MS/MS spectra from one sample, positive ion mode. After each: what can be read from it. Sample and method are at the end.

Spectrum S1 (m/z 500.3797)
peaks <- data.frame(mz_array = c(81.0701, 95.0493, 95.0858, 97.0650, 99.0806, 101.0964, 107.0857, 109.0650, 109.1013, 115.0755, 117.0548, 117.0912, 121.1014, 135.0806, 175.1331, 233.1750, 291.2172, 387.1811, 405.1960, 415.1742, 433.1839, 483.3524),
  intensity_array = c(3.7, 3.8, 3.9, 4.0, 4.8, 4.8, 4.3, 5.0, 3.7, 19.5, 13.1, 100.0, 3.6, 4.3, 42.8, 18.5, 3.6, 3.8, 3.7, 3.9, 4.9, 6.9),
  assignment = c(NA, NA, NA, "C6H9O+", "C6H11O+", "C6H13O+", "C8H11+", "C7H9O+", NA, "C6H11O2+", "C5H9O3+", "C6H13O2+", NA, "C9H11O+", "C9H19O3+", "C12H25O4+", NA, NA, NA, NA, NA, "C24H51O9+ (loss of NH3)"))
Result: [M+NH4]+ of C24H50O9, probably PPG (8), CC(O)COC(C)COC(C)COC(C)COC(C)COC(C)COC(C)COC(C)CO. Estimated probability 0.73. Observed at 7.7 min.
Chance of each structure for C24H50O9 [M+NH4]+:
  PPG (8), CC(O)COC(C)COC(C)COC(C)COC(C)COC(C)COC(C)COC(C)CO (73%)
  OCCCOCCCOCCCOCCCOCCCOCCCOCCCOCCCO (5%)
  CC(O)COC(C)COC(C)COC(C)COCC(C)OCC(C)OCC(C)OCC(C)O (4%)
  other (18%)

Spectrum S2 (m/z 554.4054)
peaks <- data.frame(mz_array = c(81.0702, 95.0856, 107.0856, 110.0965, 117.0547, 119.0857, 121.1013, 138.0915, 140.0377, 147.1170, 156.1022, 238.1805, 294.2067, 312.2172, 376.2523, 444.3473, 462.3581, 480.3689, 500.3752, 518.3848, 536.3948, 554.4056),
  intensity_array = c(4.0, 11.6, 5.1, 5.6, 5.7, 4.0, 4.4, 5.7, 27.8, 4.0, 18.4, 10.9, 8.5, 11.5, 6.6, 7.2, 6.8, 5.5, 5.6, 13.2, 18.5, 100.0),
  assignment = c("C6H9+", "C7H11+", "C8H11+", "C7H12N+", "C5H9O3+", "C9H11+", "C9H13+", "C8H12NO+", NA, "C11H15+", "C8H14NO2+", "C14H24NO2+", "C17H28NO3+", "C17H30NO4+", NA, "C28H46NO3+ (loss of C3H10O4)", "C28H48NO4+ (loss of C3H8O3)", "C28H50NO5+ (loss of C3H6O2)", "C31H50NO4+ (loss of 3 H2O)", "C31H52NO5+ (loss of 2 H2O)", "C31H54NO6+ (loss of H2O)", "precursor"))
Result: Likely formula C31H55NO7 ([M+H]+, ion C31H56NO7+). Estimated probability 0.87. Observed at 7.8 min.

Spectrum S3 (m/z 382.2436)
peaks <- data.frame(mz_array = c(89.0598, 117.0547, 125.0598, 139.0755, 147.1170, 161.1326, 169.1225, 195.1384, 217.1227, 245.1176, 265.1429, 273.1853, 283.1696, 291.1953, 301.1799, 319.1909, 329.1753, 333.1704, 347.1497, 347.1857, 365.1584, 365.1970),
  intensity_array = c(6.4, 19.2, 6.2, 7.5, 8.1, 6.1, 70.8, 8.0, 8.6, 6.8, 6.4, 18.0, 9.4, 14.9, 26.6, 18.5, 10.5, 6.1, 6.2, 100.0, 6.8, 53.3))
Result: The ion is C17H36NO8+. This scan alone may not settle the call. Much of the strong signal is not assigned to this ion. Observed at 7.9 min.

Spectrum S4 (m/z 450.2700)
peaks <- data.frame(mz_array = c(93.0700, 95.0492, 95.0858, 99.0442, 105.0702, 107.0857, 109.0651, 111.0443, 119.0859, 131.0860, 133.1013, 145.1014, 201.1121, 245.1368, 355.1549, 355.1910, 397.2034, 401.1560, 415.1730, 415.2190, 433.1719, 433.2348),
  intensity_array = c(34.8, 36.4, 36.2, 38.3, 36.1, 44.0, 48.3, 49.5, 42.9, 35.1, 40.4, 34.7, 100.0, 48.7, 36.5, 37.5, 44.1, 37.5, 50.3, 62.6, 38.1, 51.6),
  assignment = c("C7H9+", "C6H7O+", "C7H11+", "C5H7O2+", "C8H9+", "C8H11+", "C7H9O+", "C6H7O2+", "C9H11+", "C10H11+", "C10H13+", "C11H13+", "C10H17O4+", NA, NA, NA, NA, NA, NA, NA, NA, NA))
Result: Best ion formula, uncertain: C21H40NO9+. Estimated probability 0.56. Observed at 8.0 min.

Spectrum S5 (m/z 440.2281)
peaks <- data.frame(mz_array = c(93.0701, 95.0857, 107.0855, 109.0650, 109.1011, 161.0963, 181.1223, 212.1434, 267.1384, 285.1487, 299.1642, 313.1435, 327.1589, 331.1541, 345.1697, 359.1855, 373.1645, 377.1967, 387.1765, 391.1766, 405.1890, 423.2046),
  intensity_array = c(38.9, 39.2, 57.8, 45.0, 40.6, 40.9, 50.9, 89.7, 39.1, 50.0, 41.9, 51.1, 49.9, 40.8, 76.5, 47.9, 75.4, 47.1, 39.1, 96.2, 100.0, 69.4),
  assignment = c("C7H9+", "C7H11+", "C8H11+", "C7H9O+", "C8H13+", "C11H13O+", "C11H17O2+", "C15H18N+", NA, NA, "C19H23O3+ (loss of C3H11NO5)", "C19H21O4+ (loss of C3H13NO4)", "C20H23O4+ (loss of C2H11NO4)", "C19H23O5+ (loss of C3H11NO3)", "C20H25O5+ (loss of C2H9NO3)", "C21H27O5+ (loss of CH7NO3)", "C21H25O6+ (loss of CH9NO2)", "C21H29O6+ (loss of CH5NO2)", NA, "C21H27O7+ (loss of CH7NO)", NA, NA))
Result: The ion is C22H34NO8+. Estimated probability 1.00. Observed at 8.1 min.

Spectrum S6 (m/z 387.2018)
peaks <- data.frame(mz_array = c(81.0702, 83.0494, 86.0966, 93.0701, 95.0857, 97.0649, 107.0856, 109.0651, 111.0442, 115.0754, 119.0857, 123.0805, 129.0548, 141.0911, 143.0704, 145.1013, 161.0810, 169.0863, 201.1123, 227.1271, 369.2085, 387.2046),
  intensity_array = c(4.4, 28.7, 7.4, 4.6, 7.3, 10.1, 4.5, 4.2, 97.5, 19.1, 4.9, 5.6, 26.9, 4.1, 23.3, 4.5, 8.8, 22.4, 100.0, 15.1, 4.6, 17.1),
  assignment = c("C6H9+", "C5H7O+", NA, "C7H9+", "C7H11+", "C6H9O+", "C8H11+", "C7H9O+", "C6H7O2+", "C6H11O2+", "C9H11+", "C8H11O+", "C6H9O3+", "C8H13O2+", "C7H11O3+", "C11H13+", "C7H13O4+", "C9H13O3+", "C10H17O4+ (loss of C9H14O4)", "C12H19O4+ (loss of C7H12O4)", NA, "precursor"))
Result: Best ion formula, uncertain: C19H31O8+. Estimated probability 0.85. Observed at 8.1 min.

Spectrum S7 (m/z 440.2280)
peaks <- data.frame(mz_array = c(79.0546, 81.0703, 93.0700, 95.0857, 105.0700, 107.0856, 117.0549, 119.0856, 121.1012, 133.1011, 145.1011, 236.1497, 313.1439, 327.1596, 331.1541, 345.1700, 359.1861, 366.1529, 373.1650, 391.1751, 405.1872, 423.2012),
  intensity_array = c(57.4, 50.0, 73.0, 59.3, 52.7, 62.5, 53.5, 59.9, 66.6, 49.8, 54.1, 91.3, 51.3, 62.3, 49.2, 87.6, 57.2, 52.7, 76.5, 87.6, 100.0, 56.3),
  assignment = c("C6H7+", "C6H9+", "C7H9+", "C7H11+", "C8H9+", "C8H11+", "C5H9O3+", "C9H11+", "C9H13+", "C10H13+", "C11H13+", "C10H22NO5+", "C19H21O4+ (loss of C3H13NO4)", "C20H23O4+ (loss of C2H11NO4)", "C19H23O5+ (loss of C3H11NO3)", "C20H25O5+ (loss of C2H9NO3)", "C21H27O5+ (loss of CH7NO3)", NA, "C21H25O6+ (loss of CH9NO2)", "C21H27O7+ (loss of CH7NO)", NA, "C22H31O8+ (loss of NH3)"))
Result: The ion is C22H34NO8+. Estimated probability 1.00. Observed at 8.3 min.

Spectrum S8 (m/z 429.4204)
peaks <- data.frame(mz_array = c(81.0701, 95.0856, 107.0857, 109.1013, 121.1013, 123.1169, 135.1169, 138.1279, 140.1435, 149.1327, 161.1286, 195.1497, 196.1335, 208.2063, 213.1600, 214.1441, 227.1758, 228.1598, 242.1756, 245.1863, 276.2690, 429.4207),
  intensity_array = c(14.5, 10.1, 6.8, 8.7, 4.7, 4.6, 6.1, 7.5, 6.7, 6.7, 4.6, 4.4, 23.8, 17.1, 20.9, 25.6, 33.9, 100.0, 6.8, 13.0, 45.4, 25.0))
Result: Best ion formula, uncertain: C29H53N2+. Observed at 8.3 min.

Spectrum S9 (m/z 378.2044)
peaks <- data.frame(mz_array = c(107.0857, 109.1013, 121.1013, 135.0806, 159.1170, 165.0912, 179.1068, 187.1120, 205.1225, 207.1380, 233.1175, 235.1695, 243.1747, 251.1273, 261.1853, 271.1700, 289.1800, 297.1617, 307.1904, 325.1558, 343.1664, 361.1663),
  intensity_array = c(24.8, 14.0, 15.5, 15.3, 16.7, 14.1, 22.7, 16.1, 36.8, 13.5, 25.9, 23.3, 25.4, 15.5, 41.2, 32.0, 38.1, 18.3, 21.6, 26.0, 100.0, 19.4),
  assignment = c("C8H11+", "C8H13+", "C9H13+", "C9H11O+", "C12H15+", "C10H13O2+", "C11H15O2+ (loss of C7H18ClNO3)", "C13H15O+ (loss of C5H18ClNO4)", "C13H17O2+ (loss of C5H16ClNO3)", "C13H19O2+ (loss of C5H14ClNO3)", NA, "C15H23O2+ (loss of C3H10ClNO3)", "C17H23O+ (loss of CH10ClNO4)", NA, "C17H25O2+ (loss of CH8ClNO3)", NA, NA, "C17H26ClO2+ (loss of CH7NO3)", NA, NA, NA, NA))
Result: Best ion formula, uncertain: C18H33ClNO5+. Estimated probability 0.76. Observed at 8.3 min.

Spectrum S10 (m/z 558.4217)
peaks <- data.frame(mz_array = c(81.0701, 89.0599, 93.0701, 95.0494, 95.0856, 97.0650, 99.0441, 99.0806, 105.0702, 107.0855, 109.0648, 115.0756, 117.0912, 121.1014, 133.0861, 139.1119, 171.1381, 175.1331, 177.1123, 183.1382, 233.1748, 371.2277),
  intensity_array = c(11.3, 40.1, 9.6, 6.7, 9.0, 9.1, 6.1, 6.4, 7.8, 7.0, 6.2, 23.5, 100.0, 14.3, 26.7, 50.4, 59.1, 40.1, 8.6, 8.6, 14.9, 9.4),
  assignment = c("C6H9+", "C4H9O2+", "C7H9+", "C6H7O+", "C7H11+", "C6H9O+", "C5H7O2+", "C6H11O+", "C8H9+", "C8H11+", "C7H9O+", "C6H11O2+", "C6H13O2+", "C9H13+", "C6H13O3+", "C9H15O+", "C10H19O2+", "C9H19O3+", "C8H17O4+", "C11H19O2+", "C12H25O4+", "C16H35O9+ (loss of C11H25NO)"))
Result: Likely formula C27H56O10 ([M+NH4]+, ion C27H60NO10+). Class: Organooxygen compounds. Estimated probability 0.88. Observed at 8.4 min.

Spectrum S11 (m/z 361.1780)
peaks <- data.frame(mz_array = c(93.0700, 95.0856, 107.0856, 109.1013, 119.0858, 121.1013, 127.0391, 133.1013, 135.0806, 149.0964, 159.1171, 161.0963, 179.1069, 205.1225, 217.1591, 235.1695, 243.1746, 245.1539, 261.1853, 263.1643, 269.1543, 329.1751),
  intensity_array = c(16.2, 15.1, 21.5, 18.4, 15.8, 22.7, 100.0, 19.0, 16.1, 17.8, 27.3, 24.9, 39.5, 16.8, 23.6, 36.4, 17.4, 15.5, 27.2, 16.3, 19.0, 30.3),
  assignment = c("C7H9+", "C7H11+", "C8H11+", "C8H13+", "C9H11+", "C9H13+", "C6H7O3+", "C10H13+", "C9H11O+", "C10H13O+", "C12H15+", "C11H13O+", "C11H15O2+ (loss of C7H15ClO3)", NA, "C15H21O+ (loss of C3H9ClO4)", "C15H23O2+ (loss of C3H7ClO3)", "C17H23O+ (loss of CH7ClO4)", "C16H21O2+ (loss of C2H9ClO3)", "C17H25O2+ (loss of CH5ClO3)", "C16H23O3+ (loss of C2H7ClO2)", NA, NA))
Result: Best ion formula, uncertain: C18H30ClO5+. Another ion of the same compound would help confirm this. Estimated probability 0.70. Observed at 8.4 min.

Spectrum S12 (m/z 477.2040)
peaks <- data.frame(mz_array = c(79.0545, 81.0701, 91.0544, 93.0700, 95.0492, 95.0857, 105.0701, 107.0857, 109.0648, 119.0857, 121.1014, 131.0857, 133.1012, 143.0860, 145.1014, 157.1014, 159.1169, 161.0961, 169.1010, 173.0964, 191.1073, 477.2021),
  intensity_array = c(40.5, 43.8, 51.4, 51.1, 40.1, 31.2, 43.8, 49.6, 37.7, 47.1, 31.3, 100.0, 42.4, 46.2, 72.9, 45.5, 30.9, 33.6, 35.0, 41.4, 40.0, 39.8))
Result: Tentative formulas, best first: C25H34O7P+ 0.39. Small ions: 169.1010 C13H13+, 159.1169 C12H15+, 157.1014 C12H13+, 145.1014 C11H13+, 143.0860 C11H11+, 133.1012 C10H13+, 131.0857 C10H11+, 121.1014 C9H13+, 119.0857 C9H11+, 109.0648 C7H9O+, 107.0857 C8H11+, 105.0701 C8H9+, 95.0857 C7H11+, 95.0492 C6H7O+, 93.0700 C7H9+, 91.0544 C7H7+, 81.0701 C6H9+, 79.0545 C6H7+. Often a marker: 91.0544 (benzyl or tropylium); isomers are possible. Observed at 8.5 min.

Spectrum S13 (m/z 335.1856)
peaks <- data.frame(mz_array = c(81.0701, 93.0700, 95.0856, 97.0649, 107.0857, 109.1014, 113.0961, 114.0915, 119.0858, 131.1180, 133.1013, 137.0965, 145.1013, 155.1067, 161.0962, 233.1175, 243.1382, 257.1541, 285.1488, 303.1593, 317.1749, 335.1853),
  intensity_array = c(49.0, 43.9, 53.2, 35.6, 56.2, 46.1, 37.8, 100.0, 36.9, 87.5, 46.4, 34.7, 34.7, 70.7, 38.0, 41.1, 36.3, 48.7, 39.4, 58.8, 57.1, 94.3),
  assignment = c("C6H9+", "C7H9+", "C7H11+", "C6H9O+", "C8H11+", "C8H13+", "C7H13O+", NA, "C9H11+", NA, "C10H13+", "C9H13O+ (loss of C10H14O4)", "C11H13+ (loss of C8H14O5)", "C9H15O2+ (loss of C10H12O3)", "C11H13O+ (loss of C8H14O4)", "C14H17O3+ (loss of C5H10O2)", "C16H19O2+ (loss of C3H8O3)", "C17H21O2+ (loss of C2H6O3)", "C18H21O3+ (loss of CH6O2)", "C18H23O4+ (loss of CH4O)", "C19H25O4+ (loss of H2O)", "precursor"))
Result: Best ion formula, uncertain: C19H27O5+. Estimated probability 0.78. Observed at 8.5 min.

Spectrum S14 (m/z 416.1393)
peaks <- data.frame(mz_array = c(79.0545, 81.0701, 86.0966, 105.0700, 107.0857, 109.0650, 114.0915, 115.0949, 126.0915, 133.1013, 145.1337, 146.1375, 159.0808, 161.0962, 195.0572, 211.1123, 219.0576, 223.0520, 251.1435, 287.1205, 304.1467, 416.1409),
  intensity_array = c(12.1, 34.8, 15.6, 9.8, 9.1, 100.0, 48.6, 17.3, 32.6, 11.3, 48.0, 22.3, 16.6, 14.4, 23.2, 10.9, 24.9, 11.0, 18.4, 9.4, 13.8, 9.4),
  assignment = c("C6H7+", "C6H9+", "C5H12N+", "C8H9+", "C8H11+", "C7H9O+", "C6H12NO+", NA, "C7H12NO+", "C10H13+", NA, NA, "C11H11O+", "C11H13O+", "C11H12ClO+", "C15H15O+", "C13H12ClO+ (loss of C7H16ClNO3)", "C12H12ClO2+ (loss of C8H16ClNO2)", "C18H19O+ (loss of C2H9Cl2NO3)", "C18H20ClO+ (loss of C2H8ClNO3)", "C18H23ClNO+ (loss of C2H5ClO3)", "precursor"))
Result: Likely formula C20H27Cl2NO4 ([M+H]+, ion C20H28Cl2NO4+). Estimated probability 0.75. Observed at 8.7 min.

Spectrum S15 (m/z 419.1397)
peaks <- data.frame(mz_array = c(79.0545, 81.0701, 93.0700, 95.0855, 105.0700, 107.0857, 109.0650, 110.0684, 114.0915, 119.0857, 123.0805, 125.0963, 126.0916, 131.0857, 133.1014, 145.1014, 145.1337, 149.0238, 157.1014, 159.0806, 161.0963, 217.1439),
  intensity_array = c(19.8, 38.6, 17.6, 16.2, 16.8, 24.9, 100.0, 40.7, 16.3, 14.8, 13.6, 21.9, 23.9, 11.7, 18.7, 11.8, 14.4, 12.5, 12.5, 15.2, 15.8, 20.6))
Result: Small ions: 157.1014 C12H13+, 145.1337 C7H17N2O+, 145.1014 C11H13+, 133.1014 C10H13+, 131.0857 C10H11+, 126.0916 C7H12NO+, 125.0963 C8H13O+, 123.0805 C8H11O+, 119.0857 C9H11+, 114.0915 C6H12NO+, 109.0650 C7H9O+, 107.0857 C8H11+, 105.0700 C8H9+, 95.0855 C7H11+, 93.0700 C7H9+, 81.0701 C6H9+, 79.0545 C6H7+. Observed at 8.8 min.

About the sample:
Source given for the study: Ocean Environmental Samples
MS platform: Q Exactive
Method: Q Exactive
Title: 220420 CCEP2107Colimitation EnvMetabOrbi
